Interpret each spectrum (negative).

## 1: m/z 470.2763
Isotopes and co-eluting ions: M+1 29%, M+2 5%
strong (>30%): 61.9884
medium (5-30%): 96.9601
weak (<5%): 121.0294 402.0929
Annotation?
Tentative composition C24H40NO8-. This scan alone may not settle the call. Confidence 0.79. RT = 679 s CE 30.
Peak assignments: 121.0294 C7H5O2-

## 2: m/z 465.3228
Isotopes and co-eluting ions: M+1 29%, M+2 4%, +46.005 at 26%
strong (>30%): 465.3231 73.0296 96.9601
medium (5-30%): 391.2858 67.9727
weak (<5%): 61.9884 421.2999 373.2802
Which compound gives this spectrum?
Tentative composition C27H45O6-. Confidence 0.57. RT = 668 s CE 30.
Peak assignments: 465.3231 precursor; 391.2858 C24H39O4- (loss of C3H6O2); 73.0296 C3H5O2-

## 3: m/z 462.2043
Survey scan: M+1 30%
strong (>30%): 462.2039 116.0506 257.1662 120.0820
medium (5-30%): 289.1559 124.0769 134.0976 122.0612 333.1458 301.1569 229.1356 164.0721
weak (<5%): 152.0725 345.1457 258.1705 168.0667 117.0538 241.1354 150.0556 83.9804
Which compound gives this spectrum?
Candidate ion formulas, none certain: C26H28N3O5- 0.82. If right, neutral C26H29N3O5, [M-H]-. Under C26H28N3O5-: assigned ions: 345.1457 C18H21N2O5-, 333.1458 C17H21N2O5-, 289.1559 C16H21N2O3-, 257.1662 C16H21N2O-, 241.1354 C15H17N2O-, 168.0667 C8H10NO3-, 164.0721 C9H10NO2-, 152.0725 C8H10NO2-, 150.0556 C8H8NO2-, 134.0976 C9H12N-, 124.0769 C7H10NO-, 122.0612 C7H8NO-, 120.0820 C8H10N-, 116.0506 C8H6N-. RT = 668 s CE 30.

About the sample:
Mass spectrometer: Thermo Scientific Q Exactive Plus
Accession: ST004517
